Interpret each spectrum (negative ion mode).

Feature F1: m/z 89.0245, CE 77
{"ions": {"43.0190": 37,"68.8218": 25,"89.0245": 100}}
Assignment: Ion formula C3H5O3-; adduct and structure open. This scan alone may not settle the call. (p = 0.98). Observed at 18.9 min.
Assigned peaks: 43.0190: C2H3O- loss of CH2O2; 89.0245: precursor

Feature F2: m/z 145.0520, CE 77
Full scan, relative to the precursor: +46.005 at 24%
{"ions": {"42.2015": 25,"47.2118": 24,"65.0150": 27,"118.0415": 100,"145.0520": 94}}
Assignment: Likely formula C7H6N4 ([M-H]-, ion C7H5N4-). (p = 0.98). Observed at 18.9 min.
Assigned peaks: 65.0150: C3HN2- loss of C4H4N2; 118.0415: C6H4N3- loss of HCN; 145.0520: precursor

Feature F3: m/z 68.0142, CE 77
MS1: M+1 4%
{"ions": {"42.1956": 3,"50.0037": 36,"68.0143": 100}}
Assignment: Likely formula C3H3NO ([M-H]-, ion C3H2NO-). This scan alone may not settle the call. (p = 0.85). Observed at 18.9 min.
Assigned peaks: 50.0037: C3N- loss of H2O; 68.0143: precursor

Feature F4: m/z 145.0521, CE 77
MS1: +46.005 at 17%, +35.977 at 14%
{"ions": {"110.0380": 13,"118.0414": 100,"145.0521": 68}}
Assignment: Likely formula C7H6N4 ([M-H]-, ion C7H5N4-). This scan alone may not settle the call. (p = 0.87). Observed at 19.0 min.
Assigned peaks: 118.0414: C6H4N3- loss of HCN; 145.0521: precursor

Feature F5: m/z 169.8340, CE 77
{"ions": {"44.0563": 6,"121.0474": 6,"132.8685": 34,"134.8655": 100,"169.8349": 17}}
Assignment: Reads as inorganic or metal-containing ion. (p = 0.65). Observed at 18.9 min.

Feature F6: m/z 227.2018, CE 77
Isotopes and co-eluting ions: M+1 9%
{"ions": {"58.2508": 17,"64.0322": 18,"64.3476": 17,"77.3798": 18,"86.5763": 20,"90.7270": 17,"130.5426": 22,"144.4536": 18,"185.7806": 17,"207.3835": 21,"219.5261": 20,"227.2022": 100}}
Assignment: Ion formula C14H27O2-; adduct and structure open. This scan alone may not settle the call. Much of the strong signal is not assigned to this ion. Observed at 18.9 min.

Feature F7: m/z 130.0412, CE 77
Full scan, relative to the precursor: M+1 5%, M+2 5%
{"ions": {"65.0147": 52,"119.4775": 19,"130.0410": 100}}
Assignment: Likely formula C7H5N3 ([M-H]-, ion C7H4N3-). This scan alone may not settle the call. (p = 0.84). Observed at 19.0 min.
Assigned peaks: 65.0147: C3HN2- loss of C4H3N; 130.0410: precursor
Candidates for C7H5N3 [M-H]-, with the chance of each: 1,4,10-triazabicyclo[5.3.0]deca-2,4,5,7,9-pentaene, C1=Cc2ccnn2C=CN=1 (0.08); 1,4,9-triazabicyclo[5.3.0]deca-2,3,5,7,9-pentaene, C1=Cn2cncc2C=CN=1 (0.03); not listed (0.89)

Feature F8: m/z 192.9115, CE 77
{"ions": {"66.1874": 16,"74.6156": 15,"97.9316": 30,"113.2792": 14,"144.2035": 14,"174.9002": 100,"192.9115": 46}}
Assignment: Reads as inorganic or metal-containing ion. This scan alone may not settle the call. (p = 0.78). Observed at 19.0 min.

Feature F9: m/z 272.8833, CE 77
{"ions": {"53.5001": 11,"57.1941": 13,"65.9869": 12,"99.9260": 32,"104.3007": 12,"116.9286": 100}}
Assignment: Reads as inorganic or metal-containing ion. This scan alone may not settle the call. (p = 0.78). Observed at 18.9 min.

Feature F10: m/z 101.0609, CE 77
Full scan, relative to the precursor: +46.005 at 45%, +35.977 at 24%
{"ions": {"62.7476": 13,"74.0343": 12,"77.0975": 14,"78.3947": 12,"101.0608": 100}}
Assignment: Ion formula C5H9O2-; adduct and structure open. This scan alone may not settle the call. Observed at 18.9 min.

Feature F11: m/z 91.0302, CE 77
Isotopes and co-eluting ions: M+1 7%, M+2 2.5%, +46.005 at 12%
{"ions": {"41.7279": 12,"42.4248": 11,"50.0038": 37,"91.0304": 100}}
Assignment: Likely formula C5H4N2 ([M-H]-, ion C5H3N2-). This scan alone may not settle the call. (p = 0.91). Observed at 18.9 min.
Assigned peaks: 50.0038: C3N- loss of C2H3N; 91.0304: precursor
Candidates for C5H4N2 [M-H]-, with the chance of each: Pyrrole-2-carbonitrile, N#Cc1ccc[nH]1 (0.28); 1H-pyrrole-3-carbonitrile, N#Cc1cc[nH]c1 (0.05); not listed (0.67)

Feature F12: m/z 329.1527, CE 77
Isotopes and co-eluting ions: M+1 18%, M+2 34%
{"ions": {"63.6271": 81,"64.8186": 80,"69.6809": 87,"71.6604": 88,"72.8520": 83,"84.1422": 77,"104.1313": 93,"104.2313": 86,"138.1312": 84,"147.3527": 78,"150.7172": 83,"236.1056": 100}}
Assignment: Ion formula probably C17H26ClO4-. This scan alone may not settle the call. Much of the strong signal is not assigned to this ion. Observed at 19.0 min.

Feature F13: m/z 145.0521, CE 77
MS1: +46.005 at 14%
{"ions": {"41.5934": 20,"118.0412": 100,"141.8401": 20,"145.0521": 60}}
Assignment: Likely formula C7H6N4 ([M-H]-, ion C7H5N4-). This scan alone may not settle the call. (p = 0.84). Observed at 18.9 min.
Assigned peaks: 118.0412: C6H4N3- loss of HCN; 145.0521: precursor
Candidates for C7H6N4 [M-H]-, with the chance of each: 3-(1H-imidazol-2-yl)pyrrol-2-imine, N=C1N=CC=C1c1ncc[nH]1 (0.33); 2-(1H-pyrazol-5-yl)pyrazine, c1cnc(-c2ccn[nH]2)cn1 (0.08); 2-(1H-pyrazol-4-yl)pyrazine, c1cnc(-c2cn[nH]c2)cn1 (0.06); not listed (0.53)

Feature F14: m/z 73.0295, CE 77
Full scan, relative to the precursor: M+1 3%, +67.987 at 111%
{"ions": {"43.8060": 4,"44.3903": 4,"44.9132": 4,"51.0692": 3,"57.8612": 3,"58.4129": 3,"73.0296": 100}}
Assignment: Ion formula probably C3H5O2-. This scan alone may not settle the call. Observed at 18.9 min.

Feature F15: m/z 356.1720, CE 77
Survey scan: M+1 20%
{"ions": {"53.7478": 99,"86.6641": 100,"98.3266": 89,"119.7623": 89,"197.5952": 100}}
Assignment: Ion formula probably C17H26NO7-. This scan alone may not settle the call. Much of the strong signal is not assigned to this ion. Observed at 18.9 min.

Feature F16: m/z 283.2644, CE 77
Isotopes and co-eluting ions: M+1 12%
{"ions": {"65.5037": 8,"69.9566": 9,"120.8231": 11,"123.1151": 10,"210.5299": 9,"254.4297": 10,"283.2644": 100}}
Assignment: Ion formula C18H35O2-; adduct and structure open. This scan alone may not settle the call. Observed at 18.9 min.

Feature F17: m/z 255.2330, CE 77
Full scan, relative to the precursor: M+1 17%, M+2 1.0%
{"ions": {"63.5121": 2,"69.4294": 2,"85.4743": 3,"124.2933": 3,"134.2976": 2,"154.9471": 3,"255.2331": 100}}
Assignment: Ion formula C16H31O2-; adduct and structure open. This scan alone may not settle the call. Observed at 18.9 min.

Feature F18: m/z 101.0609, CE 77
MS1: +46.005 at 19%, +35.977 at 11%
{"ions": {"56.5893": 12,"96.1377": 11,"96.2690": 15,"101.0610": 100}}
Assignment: Ion formula probably C5H9O2-. This scan alone may not settle the call. Observed at 19.0 min.

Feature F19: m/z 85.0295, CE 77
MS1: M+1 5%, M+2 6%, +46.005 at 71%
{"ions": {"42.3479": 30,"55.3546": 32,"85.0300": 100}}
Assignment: Ion formula C4H5O2-; adduct and structure open. This scan alone may not settle the call. Observed at 18.9 min.

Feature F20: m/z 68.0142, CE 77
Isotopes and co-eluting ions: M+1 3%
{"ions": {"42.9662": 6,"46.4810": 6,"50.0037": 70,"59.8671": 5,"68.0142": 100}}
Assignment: Likely formula C3H3NO ([M-H]-, ion C3H2NO-). This scan alone may not settle the call. (p = 0.84). Observed at 18.9 min.
Assigned peaks: 50.0037: C3N- loss of H2O; 68.0142: precursor

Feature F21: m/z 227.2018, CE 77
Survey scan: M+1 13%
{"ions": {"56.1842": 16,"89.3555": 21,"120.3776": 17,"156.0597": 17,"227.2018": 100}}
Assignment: Ion formula C14H27O2-; adduct and structure open. This scan alone may not settle the call. Observed at 19.0 min.

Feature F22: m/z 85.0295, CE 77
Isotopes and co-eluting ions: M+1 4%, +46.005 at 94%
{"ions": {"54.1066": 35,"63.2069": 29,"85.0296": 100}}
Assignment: Ion formula probably C4H5O2-. This scan alone may not settle the call. Observed at 18.8 min.

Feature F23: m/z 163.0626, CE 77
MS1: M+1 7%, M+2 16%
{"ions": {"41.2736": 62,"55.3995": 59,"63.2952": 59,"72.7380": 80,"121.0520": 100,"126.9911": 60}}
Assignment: Ion formula C7H7N4O-; adduct and structure open. This scan alone may not settle the call. Much of the strong signal is not assigned to this ion. Observed at 18.8 min.

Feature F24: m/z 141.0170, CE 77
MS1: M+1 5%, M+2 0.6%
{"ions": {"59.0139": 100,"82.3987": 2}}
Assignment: Ion formula C4H6NaO4-; adduct and structure open. This ion alone may not settle the call. (p = 0.90). Observed at 18.9 min.
Assigned peaks: 59.0139: C2H3O2- loss of C2H3NaO2

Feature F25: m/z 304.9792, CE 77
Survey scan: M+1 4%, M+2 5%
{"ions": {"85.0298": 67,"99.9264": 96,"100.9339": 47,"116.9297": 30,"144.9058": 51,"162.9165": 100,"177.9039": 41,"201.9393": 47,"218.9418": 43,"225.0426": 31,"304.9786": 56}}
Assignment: Reads as inorganic or metal-containing ion. (p = 0.80). Observed at 18.9 min.

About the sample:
Source: Escherichia coli
Instrument: Thermo Orbitrap Exploris 240
This injection: material: bacterial cell pellet; strain: clinical isolate; time: 0 h; dose: 4x MIC
Data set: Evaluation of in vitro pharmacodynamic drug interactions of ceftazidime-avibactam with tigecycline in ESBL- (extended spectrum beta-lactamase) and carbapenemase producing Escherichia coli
